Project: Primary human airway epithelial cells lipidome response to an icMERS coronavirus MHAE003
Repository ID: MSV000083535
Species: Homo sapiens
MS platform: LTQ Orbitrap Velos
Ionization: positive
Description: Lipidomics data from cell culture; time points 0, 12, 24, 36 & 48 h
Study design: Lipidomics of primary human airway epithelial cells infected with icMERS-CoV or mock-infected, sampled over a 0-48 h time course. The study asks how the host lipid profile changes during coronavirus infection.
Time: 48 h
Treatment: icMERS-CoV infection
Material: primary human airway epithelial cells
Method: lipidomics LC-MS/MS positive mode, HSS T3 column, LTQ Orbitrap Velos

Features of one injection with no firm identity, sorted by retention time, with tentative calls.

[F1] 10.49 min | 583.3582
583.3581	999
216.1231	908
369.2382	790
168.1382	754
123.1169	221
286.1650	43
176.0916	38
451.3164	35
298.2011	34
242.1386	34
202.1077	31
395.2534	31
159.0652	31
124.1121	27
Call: Small ions: 123.1169 C9H15+. Formula candidates: C30H51N2O9+ (100% of fragment height). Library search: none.

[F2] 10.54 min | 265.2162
265.2125	999
149.0596	721
137.0960	334	C9H13O+
109.1012	294	C8H13+
233.2013	243
149.0960	223	C10H13O+
123.1168	218	C9H15+
121.1011	208	C9H13+
207.1742	203	C14H23O+
123.0805	195	C8H11O+
95.0856	192	C7H11+
247.2045	188	C17H27O+
189.1636	187	C14H21+
191.1068	185
Call: Tentative composition C17H29O2+.

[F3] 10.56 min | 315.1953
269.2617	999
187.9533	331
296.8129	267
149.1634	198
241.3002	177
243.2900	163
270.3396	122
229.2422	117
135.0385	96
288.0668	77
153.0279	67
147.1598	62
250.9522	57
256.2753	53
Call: Composition C20H27O3+; not identified further. A better scan would help confirm this. Some main peaks are unassigned, so the spectrum may be mixed.

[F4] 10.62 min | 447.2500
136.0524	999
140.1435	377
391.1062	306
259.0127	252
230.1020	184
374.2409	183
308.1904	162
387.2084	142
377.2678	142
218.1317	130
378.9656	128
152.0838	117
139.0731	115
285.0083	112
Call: Small ions: 140.1435 C9H18N+. Formula: undetermined. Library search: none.

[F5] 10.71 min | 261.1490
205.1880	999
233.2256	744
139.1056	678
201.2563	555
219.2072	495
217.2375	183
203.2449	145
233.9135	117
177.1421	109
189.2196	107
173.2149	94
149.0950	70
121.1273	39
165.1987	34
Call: Composition C16H21O3+; not identified further. A better scan would help confirm this. Some main peaks are unassigned, so the spectrum may be mixed.

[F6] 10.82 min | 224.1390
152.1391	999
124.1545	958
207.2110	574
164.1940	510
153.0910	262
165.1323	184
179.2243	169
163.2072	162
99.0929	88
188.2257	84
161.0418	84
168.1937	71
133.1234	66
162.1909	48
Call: Composition C11H18N3O2+; not identified further. A better scan would help confirm this. Some main peaks are unassigned, so the spectrum may be mixed.

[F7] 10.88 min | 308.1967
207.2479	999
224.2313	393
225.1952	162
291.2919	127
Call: Composition C16H26N3O3+; not identified further. A better scan would help confirm this. Some main peaks are unassigned, so the spectrum may be mixed.

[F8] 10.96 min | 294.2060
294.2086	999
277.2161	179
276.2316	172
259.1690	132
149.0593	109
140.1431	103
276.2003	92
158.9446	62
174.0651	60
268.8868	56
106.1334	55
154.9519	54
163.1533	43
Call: Precursor loses H2O + NH3 to 259.1690. Small ions: 140.1431 C9H18N+. Formula: undetermined. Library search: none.

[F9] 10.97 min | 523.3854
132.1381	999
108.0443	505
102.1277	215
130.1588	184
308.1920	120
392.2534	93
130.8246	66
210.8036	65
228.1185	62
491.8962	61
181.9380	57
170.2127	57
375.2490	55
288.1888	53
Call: Small ions: 132.1381 C7H18NO+, 130.1588 C8H20N+, 102.1277 C6H16N+. Formula: undetermined. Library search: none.

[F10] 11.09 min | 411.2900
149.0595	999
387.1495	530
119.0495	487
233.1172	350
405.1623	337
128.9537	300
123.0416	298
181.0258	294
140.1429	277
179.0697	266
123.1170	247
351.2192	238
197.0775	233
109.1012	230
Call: Small ions: 140.1429 C9H18N+, 123.1170 C9H15+, 109.1012 C8H13+. Formula: undetermined. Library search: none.

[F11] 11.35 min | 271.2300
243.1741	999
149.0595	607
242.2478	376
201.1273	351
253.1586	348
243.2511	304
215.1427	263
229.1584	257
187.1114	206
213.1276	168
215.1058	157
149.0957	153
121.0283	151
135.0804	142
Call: Formula: undetermined. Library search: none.

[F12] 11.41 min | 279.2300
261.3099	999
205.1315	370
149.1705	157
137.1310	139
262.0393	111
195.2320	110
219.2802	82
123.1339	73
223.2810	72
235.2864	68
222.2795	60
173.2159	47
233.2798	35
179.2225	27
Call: Composition C18H31O2+; not identified further. A better scan would help confirm this. Some main peaks are unassigned, so the spectrum may be mixed.

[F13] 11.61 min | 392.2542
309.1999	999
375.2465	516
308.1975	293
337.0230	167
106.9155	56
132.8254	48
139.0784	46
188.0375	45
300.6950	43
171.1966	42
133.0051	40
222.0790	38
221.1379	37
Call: Composition C21H34N3O4+; not identified further. A better scan would help confirm this. Some main peaks are unassigned, so the spectrum may be mixed.

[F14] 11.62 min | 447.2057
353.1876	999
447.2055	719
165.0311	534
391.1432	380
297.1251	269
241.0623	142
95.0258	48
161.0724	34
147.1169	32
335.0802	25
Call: Precursor loses C4H8 to 391.1432. Formula candidates: C21H37O6P2+ (100% of fragment height). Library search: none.

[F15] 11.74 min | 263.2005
263.2005	999	precursor
235.1329	529
135.0804	259	C9H11O+
175.1118	220	C12H15O+
151.0754	146	C9H11O2+
189.1275	125	C13H17O+
219.1378	116	C14H19O2+
245.1536	108
179.1067	107	C11H15O2+
149.0961	105	C10H13O+
123.1169	94	C9H15+
207.1379	85	C13H19O2+
245.1900	84	C17H25O+
163.1118	77	C11H15O+
Call: Tentative composition C17H27O2+.

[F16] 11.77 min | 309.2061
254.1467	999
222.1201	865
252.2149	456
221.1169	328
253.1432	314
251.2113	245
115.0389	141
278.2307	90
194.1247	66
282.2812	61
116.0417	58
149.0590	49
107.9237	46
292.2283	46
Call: Composition C18H29O4+; not identified further. A better scan would help confirm this. Some main peaks are unassigned, so the spectrum may be mixed.

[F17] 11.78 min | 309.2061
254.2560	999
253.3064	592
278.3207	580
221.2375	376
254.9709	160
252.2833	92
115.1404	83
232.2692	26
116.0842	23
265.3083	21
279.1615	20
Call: Composition C18H29O4+; not identified further. A better scan would help confirm this. Some main peaks are unassigned, so the spectrum may be mixed.

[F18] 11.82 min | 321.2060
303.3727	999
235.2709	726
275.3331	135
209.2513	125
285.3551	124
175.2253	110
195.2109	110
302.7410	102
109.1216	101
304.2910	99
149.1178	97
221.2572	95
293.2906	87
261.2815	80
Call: Tentative composition C19H29O4+. A better scan would help confirm this. Some main peaks are unassigned, so the spectrum may be mixed.

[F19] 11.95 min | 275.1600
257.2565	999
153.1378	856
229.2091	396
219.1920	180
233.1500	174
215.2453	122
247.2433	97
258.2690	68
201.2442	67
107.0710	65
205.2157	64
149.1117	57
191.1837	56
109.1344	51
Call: Precursor loses C2H2O to 233.1500. Small ions: 153.1378 C9H17N2+, 107.0710 C4H11O3+. Formula: undetermined. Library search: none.

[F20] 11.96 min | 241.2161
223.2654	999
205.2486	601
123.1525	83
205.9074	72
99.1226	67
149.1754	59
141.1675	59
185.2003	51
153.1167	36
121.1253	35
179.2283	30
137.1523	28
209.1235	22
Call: Tentative composition C15H29O2+. A better scan would help confirm this. Some main peaks are unassigned, so the spectrum may be mixed.

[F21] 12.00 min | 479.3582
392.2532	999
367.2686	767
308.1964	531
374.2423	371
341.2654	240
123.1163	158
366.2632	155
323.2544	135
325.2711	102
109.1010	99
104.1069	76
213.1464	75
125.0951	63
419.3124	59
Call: Small ions: 123.1163 C9H15+, 109.1010 C8H13+, 104.1069 C5H14NO+. Formula candidates: C26H47N4O4+ (73% of fragment height). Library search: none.

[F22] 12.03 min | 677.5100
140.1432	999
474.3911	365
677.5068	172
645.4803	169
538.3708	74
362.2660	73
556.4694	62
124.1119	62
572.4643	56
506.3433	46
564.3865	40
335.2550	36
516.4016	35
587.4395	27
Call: Tentative composition C37H74O8P+. A better scan would help confirm this. Some main peaks are unassigned, so the spectrum may be mixed.

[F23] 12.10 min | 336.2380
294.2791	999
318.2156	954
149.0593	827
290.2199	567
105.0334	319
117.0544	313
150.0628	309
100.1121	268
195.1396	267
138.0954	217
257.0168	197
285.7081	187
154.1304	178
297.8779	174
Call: Small ions: 117.0544 C5H9O3+, 100.1121 C6H14N+. Formula: undetermined. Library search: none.

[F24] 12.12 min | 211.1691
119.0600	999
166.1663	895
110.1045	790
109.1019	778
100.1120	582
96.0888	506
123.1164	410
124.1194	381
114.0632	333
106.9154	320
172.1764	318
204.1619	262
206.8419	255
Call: Composition C13H23O2+; not identified further. A better scan would help confirm this. Some main peaks are unassigned, so the spectrum may be mixed.

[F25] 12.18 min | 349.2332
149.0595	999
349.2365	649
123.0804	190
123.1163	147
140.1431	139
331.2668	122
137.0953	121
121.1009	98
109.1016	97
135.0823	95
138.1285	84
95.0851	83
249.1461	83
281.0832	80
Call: Small ions: 140.1431 C9H18N+, 138.1285 C9H16N+, 123.1163 C9H15+, 123.0804 C8H11O+, 121.1009 C9H13+, 109.1016 C8H13+, 95.0851 C7H11+. Formula: undetermined. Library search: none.

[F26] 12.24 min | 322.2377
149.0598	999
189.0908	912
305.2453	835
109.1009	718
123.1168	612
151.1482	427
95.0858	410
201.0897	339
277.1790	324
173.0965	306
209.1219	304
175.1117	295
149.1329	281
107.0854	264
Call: Small ions: 151.1482 C11H19+, 149.1329 C11H17+, 123.1168 C9H15+, 109.1009 C8H13+, 107.0854 C8H11+, 95.0858 C7H11+. Formula: undetermined. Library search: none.

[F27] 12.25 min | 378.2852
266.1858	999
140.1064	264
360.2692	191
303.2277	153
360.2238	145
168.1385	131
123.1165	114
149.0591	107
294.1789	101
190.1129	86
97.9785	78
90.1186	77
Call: Small ions: 168.1385 C10H18NO+, 123.1165 C9H15+. Formula: undetermined. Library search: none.

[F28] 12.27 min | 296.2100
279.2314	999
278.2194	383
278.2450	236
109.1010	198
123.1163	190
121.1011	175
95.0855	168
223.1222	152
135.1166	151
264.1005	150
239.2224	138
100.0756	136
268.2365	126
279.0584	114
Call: Small ions: 135.1166 C10H15+, 123.1163 C9H15+, 121.1011 C9H13+, 109.1010 C8H13+, 95.0855 C7H11+. Formula: undetermined. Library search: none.

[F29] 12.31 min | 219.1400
219.1379	999	precursor
149.0596	144	C9H9O2+
201.1274	96	C14H17O+
173.0961	44	C12H13O+
97.0649	34	C6H9O+
201.0912	23
135.0803	16	C9H11O+
145.0649	14	C10H9O+
177.1275	13	C12H17O+
177.0913	11	C11H13O2+
191.1070	10	C12H15O2+
163.0753	10	C10H11O2+
159.0806	10	C11H11O+
147.0804	9	C10H11O+
Call: Ion C14H19O2+, likely [M+H]+ of C14H18O2; structure open.
